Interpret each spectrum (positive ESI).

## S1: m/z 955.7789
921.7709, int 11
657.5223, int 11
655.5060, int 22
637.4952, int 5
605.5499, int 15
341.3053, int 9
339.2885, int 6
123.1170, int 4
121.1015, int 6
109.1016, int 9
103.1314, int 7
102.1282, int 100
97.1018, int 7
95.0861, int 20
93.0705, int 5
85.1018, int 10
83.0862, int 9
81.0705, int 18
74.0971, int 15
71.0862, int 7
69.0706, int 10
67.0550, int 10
Small ions: 121.1015 C9H13+, 109.1016 C8H13+, 102.1282 C6H16N+, 97.1018 C7H13+, 95.0861 C7H11+, 85.1018 C6H13+, 83.0862 C6H11+, 81.0705 C6H9+, 74.0971 C4H12N+, 71.0862 C5H11+, 69.0706 C5H9+, 67.0550 C5H7+. Retention time: 752 s.

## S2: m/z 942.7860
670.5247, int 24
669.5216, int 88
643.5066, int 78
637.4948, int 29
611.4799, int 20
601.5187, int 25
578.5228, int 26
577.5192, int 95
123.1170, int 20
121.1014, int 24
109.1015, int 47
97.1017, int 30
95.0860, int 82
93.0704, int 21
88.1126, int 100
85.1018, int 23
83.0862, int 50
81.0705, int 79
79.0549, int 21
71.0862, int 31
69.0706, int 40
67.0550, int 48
Tentative composition C57H109KNO6+. Another ion of the same compound would help confirm this. (p = 0.69). Retention time: 762 s.
Peaks: 67.0550 C5H7+; 69.0706 C5H9+; 71.0862 C5H11+; 79.0549 C6H7+; 81.0705 C6H9+; 83.0862 C6H11+; 85.1018 C6H13+; 88.1126 C5H14N+; 93.0704 C7H9+; 95.0860 C7H11+; 97.1017 C7H13+; 109.1015 C8H13+; 121.1014 C9H13+; 123.1170 C9H15+; 577.5192 C37H69O4+; 601.5187 C39H69O4+; 611.4799 C38H68KO3+; 643.5066 C39H72KO4+; 669.5216 C41H74KO4+

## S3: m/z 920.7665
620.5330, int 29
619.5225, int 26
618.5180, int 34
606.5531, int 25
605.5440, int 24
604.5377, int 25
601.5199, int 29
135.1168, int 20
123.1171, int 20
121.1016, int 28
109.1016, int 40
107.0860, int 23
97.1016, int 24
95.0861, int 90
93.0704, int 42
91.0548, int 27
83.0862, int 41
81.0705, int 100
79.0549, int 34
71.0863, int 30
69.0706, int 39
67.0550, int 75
Tentative composition C59H102NO6+. (p = 0.75). Retention time: 751 s.
Peaks: 67.0550 C5H7+; 69.0706 C5H9+; 71.0863 C5H11+; 79.0549 C6H7+; 81.0705 C6H9+; 83.0862 C6H11+; 91.0548 C7H7+; 93.0704 C7H9+; 95.0861 C7H11+; 97.1016 C7H13+; 107.0860 C8H11+; 109.1016 C8H13+; 121.1016 C9H13+; 123.1171 C9H15+; 135.1168 C10H15+; 601.5199 C39H69O4+; 619.5225 C38H69NO5+•

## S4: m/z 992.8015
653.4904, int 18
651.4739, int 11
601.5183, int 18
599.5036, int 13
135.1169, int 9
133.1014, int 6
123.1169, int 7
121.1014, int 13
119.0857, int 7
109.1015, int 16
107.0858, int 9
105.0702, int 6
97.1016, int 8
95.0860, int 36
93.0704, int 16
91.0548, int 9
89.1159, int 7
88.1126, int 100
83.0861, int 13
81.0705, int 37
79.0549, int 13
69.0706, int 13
Small ions: 135.1169 C10H15+, 133.1014 C10H13+, 123.1169 C9H15+, 121.1014 C9H13+, 119.0857 C9H11+, 109.1015 C8H13+, 107.0858 C8H11+, 105.0702 C8H9+, 97.1016 C7H13+, 95.0860 C7H11+, 93.0704 C7H9+, 91.0548 C7H7+, 88.1126 C5H14N+, 83.0861 C6H11+, 81.0705 C6H9+, 79.0549 C6H7+, 69.0706 C5H9+. Retention time: 757 s.

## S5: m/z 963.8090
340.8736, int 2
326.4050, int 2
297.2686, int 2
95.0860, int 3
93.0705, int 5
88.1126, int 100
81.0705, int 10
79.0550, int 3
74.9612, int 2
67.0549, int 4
Tentative composition C61H107N2O6+. Another ion of the same compound would help confirm this. (p = 0.87). Retention time: 763 s.
Peaks: 67.0549 C5H7+; 81.0705 C6H9+; 88.1126 C5H14N+; 93.0705 C7H9+

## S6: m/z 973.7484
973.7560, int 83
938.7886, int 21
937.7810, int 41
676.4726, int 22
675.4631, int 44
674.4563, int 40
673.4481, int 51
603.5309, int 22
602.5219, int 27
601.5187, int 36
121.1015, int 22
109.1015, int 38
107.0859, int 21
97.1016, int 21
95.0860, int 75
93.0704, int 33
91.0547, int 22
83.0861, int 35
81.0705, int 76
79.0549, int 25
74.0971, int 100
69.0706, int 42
Small ions: 121.1015 C9H13+, 109.1015 C8H13+, 107.0859 C8H11+, 97.1016 C7H13+, 95.0860 C7H11+, 93.0704 C7H9+, 91.0547 C7H7+, 83.0861 C6H11+, 81.0705 C6H9+, 79.0549 C6H7+, 74.0971 C4H12N+, 69.0706 C5H9+. Retention time: 764 s.

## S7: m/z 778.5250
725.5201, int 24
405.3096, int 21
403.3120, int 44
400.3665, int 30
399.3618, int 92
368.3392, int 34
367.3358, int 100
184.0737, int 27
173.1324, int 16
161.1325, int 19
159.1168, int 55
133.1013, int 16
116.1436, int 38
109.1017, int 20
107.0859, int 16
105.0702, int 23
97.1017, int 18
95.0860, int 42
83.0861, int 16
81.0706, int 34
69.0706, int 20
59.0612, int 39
Small ions: 173.1324 C13H17+, 161.1325 C12H17+, 159.1168 C12H15+, 133.1013 C10H13+, 116.1436 C7H18N+, 109.1017 C8H13+, 107.0859 C8H11+, 105.0702 C8H9+, 97.1017 C7H13+, 95.0860 C7H11+, 83.0861 C6H11+, 81.0706 C6H9+, 69.0706 C5H9+, 59.0612 C2H7N2+. Retention time: 759 s.

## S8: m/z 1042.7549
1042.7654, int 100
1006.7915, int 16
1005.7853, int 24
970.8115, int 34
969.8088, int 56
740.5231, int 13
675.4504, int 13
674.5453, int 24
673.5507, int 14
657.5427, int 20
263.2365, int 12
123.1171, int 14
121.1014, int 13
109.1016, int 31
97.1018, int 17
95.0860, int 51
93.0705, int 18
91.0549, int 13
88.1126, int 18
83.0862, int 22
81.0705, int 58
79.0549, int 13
Small ions: 123.1171 C9H15+, 121.1014 C9H13+, 109.1016 C8H13+, 97.1018 C7H13+, 95.0860 C7H11+, 93.0705 C7H9+, 91.0549 C7H7+, 88.1126 C5H14N+, 83.0862 C6H11+, 81.0705 C6H9+, 79.0549 C6H7+. Retention time: 752 s.

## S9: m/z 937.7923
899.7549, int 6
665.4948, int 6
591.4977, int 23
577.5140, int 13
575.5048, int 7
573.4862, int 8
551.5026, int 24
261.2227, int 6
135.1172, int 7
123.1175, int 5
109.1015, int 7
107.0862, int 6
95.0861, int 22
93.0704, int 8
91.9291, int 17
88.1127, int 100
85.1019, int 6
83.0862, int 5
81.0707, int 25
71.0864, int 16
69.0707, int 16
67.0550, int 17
Tentative composition C59H105N2O6+. Another ion of the same compound would help confirm this. (p = 0.68). Retention time: 751 s.
Peaks: 67.0550 C5H7+; 69.0707 C5H9+; 71.0864 C5H11+; 81.0707 C6H9+; 83.0862 C6H11+; 85.1019 C6H13+; 88.1127 C5H14N+; 93.0704 C7H9+; 95.0861 C7H11+; 107.0862 C8H11+; 109.1015 C8H13+; 123.1175 C9H15+; 135.1172 C10H15+; 261.2227 C18H29O+; 551.5026 C35H67O4+; 591.4977 C37H67O5+

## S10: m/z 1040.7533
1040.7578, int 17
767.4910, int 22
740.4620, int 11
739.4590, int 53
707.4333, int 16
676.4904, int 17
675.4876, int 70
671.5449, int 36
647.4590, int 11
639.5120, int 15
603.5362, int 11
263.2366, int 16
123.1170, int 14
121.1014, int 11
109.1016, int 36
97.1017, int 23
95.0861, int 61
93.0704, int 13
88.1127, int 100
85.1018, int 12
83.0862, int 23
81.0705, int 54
Small ions: 123.1170 C9H15+, 121.1014 C9H13+, 109.1016 C8H13+, 97.1017 C7H13+, 95.0861 C7H11+, 93.0704 C7H9+, 88.1127 C5H14N+, 85.1018 C6H13+, 83.0862 C6H11+, 81.0705 C6H9+. Retention time: 764 s.

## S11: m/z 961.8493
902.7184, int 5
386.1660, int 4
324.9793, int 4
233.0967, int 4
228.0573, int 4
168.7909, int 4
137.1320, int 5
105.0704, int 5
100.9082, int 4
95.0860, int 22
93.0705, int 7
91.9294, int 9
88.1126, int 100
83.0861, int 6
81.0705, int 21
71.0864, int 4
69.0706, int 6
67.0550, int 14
Small ions: 105.0704 C8H9+, 95.0860 C7H11+, 93.0705 C7H9+, 88.1126 C5H14N+, 83.0861 C6H11+, 81.0705 C6H9+, 69.0706 C5H9+, 67.0550 C5H7+. Retention time: 763 s.

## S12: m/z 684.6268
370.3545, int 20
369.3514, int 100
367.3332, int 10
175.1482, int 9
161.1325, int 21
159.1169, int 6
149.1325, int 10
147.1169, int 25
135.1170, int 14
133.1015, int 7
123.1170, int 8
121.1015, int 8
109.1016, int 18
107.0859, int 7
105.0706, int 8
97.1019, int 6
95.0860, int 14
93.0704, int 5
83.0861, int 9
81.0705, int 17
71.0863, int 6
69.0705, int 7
Ion C45H82NO3+, likely [M+NH4]+ of C45H78O3; structure open. Likely class: Steroids and steroid derivatives. (p = 0.90). Retention time: 749 s.
Peaks: 69.0705 C5H9+; 71.0863 C5H11+; 81.0705 C6H9+; 83.0861 C6H11+; 93.0704 C7H9+; 95.0860 C7H11+; 97.1019 C7H13+; 105.0706 C8H9+; 107.0859 C8H11+; 109.1016 C8H13+; 121.1015 C9H13+; 123.1170 C9H15+; 133.1015 C10H13+; 135.1170 C10H15+; 147.1169 C11H15+; 149.1325 C11H17+; 159.1169 C12H15+; 161.1325 C12H17+; 175.1482 C13H19+; 369.3514 C27H45+

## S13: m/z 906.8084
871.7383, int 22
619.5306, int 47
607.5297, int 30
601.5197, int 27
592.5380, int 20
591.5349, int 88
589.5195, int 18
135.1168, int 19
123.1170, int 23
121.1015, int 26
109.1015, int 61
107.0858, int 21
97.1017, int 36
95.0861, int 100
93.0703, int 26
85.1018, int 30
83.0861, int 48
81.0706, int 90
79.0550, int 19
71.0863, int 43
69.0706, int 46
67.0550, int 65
Small ions: 135.1168 C10H15+, 123.1170 C9H15+, 121.1015 C9H13+, 109.1015 C8H13+, 107.0858 C8H11+, 97.1017 C7H13+, 95.0861 C7H11+, 93.0703 C7H9+, 85.1018 C6H13+, 83.0861 C6H11+, 81.0706 C6H9+, 79.0550 C6H7+, 71.0863 C5H11+, 69.0706 C5H9+, 67.0550 C5H7+. Retention time: 756 s.

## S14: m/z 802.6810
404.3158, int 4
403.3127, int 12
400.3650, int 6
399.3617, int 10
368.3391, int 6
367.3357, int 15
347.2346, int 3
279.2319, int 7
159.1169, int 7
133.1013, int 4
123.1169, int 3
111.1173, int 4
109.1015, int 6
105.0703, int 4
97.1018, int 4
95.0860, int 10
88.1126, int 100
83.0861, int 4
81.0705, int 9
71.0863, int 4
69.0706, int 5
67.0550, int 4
Small ions: 159.1169 C12H15+, 109.1015 C8H13+, 95.0860 C7H11+, 88.1126 C5H14N+, 81.0705 C6H9+, 69.0706 C5H9+. Retention time: 756 s.

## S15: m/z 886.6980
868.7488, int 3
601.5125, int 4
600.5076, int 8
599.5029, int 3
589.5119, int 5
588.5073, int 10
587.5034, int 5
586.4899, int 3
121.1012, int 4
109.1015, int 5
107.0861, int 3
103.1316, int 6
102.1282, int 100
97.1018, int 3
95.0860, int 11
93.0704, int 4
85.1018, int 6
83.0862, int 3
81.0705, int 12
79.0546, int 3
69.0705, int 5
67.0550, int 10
Small ions: 102.1282 C6H16N+, 95.0860 C7H11+, 85.1018 C6H13+, 81.0705 C6H9+, 67.0550 C5H7+. Retention time: 760 s.

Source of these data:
Source: Homo sapiens
Study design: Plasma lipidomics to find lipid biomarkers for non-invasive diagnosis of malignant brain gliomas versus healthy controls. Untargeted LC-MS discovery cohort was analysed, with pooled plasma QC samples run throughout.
Material: plasma
Extract: chloroform/methanol (2:1)
Title: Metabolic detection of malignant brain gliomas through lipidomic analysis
Tags: Malignant brain gliomas, Lipidomics
MassIVE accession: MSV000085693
